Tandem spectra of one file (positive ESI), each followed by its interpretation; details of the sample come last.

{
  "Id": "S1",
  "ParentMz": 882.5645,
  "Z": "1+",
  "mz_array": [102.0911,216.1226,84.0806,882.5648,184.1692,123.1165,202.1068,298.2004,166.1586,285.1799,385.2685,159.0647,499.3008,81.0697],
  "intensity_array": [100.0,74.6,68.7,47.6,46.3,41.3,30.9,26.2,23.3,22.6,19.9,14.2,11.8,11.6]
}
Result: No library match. Formula: undetermined. Low-mass fragments fit 166.1586 C11H20N+, 159.0647 C7H11O4+, 123.1165 C9H15+, 102.0911 C5H12NO+, 84.0806 C5H10N+, 81.0697 C6H9+. Possible markers: 84.0806 (lysine or pipecolate immonium). It comes off at 3.1 min.

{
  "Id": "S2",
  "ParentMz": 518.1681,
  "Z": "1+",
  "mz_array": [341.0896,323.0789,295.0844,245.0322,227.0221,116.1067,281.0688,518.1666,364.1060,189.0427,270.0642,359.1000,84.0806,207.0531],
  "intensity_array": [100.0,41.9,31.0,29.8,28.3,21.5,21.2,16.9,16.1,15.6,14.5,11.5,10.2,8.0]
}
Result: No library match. Formula: undetermined. Low-mass fragments fit 116.1067 C6H14NO+, 84.0806 C5H10N+. It comes off at 3.2 min.

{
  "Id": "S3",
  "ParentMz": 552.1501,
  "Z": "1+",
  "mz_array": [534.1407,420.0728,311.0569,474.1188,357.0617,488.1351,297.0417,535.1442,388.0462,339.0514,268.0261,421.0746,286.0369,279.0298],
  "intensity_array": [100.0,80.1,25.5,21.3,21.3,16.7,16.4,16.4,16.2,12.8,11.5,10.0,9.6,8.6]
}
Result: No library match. Formula: undetermined. Precursor loses H2O to 534.1407, CH2O2 + H2O to 488.1351. It comes off at 3.2 min.

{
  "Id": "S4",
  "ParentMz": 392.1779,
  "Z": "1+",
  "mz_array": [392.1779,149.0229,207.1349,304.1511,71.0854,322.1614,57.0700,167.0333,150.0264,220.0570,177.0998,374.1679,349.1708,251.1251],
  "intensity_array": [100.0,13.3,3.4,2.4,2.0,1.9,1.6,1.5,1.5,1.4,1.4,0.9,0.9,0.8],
  "ann": ["C17H27N3NaO6+ (precursor)","C8H5O3+","C11H20NaO2+","C15H23NNaO4+ (C2H4N2O2 lost)","C5H11+","C15H25NNaO5+ (C2H2N2O lost)","C4H9+","C8H7O4+","","C9H11NNaO4+","C8H14N2NaO+","C17H25N3NaO5+ (H2O lost)","","C12H20NaO4+"]
}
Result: Likely formula C17H27N3O6 ([M+Na]+, ion C17H27N3NaO6+). This ion alone may not settle the call. It comes off at 3.2 min.

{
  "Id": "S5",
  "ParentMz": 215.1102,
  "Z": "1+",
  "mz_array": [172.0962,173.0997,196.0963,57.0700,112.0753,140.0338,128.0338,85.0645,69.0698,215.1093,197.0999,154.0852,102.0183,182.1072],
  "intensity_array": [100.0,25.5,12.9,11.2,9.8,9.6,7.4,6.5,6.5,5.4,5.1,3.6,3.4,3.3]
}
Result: Likely formula C10H15NO4 ([M+H]+, ion C10H16NO4+). What was isolated is the M+1 isotope of that ion. It comes off at 3.2 min.

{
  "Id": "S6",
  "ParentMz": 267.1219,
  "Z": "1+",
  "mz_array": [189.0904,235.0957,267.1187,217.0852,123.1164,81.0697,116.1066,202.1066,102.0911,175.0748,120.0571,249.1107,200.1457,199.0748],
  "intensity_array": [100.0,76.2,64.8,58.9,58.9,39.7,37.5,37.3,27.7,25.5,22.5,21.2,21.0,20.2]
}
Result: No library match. Formula: undetermined. Precursor loses H2O to 249.1107, CH4O to 235.0957. Low-mass fragments fit 123.1164 C9H15+, 116.1066 C6H14NO+, 102.0911 C5H12NO+, 81.0697 C6H9+. It comes off at 3.2 min.

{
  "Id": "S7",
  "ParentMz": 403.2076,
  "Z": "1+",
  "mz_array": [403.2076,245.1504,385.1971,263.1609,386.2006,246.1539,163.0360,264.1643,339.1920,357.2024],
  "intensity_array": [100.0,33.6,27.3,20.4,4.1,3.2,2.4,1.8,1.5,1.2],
  "ann": ["C21H32NaO6+ (precursor)","C14H22NaO2+","C21H30NaO5+ (H2O lost)","C14H24NaO3+","","","C7H8NaO3+","","C20H28NaO3+ (CH2O2 + H2O lost)",""]
}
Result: Likely formula C21H32O6 ([M+Na]+, ion C21H32NaO6+). It comes off at 3.2 min.

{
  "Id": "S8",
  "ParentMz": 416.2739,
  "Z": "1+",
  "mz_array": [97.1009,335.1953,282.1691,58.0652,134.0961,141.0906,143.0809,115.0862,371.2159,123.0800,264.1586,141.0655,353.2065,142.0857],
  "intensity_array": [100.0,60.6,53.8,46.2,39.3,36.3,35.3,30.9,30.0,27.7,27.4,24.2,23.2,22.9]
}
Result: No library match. Candidate ion formulas, none certain: C20H38N3O6+ (88% of fragment height). Precursor loses C2H7N to 371.2159. Low-mass fragments fit 143.0809 C6H11N2O2+, 142.0857 C7H12NO2+, 141.0906 C8H13O2+, 141.0655 C6H9N2O2+, 134.0961 C9H12N+, 123.0800 C8H11O+, 115.0862 C5H11N2O+, 97.1009 C7H13+, 58.0652 C3H8N+. It comes off at 3.2 min.

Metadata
Species: Alternaria
Mass spectrometer: Q Exactive
Extract: ethyl acetate
Method: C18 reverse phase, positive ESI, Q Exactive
Material: fungal culture extract
Time: 3 weeks
Title: Chemical and Genetic Fungal Diversity
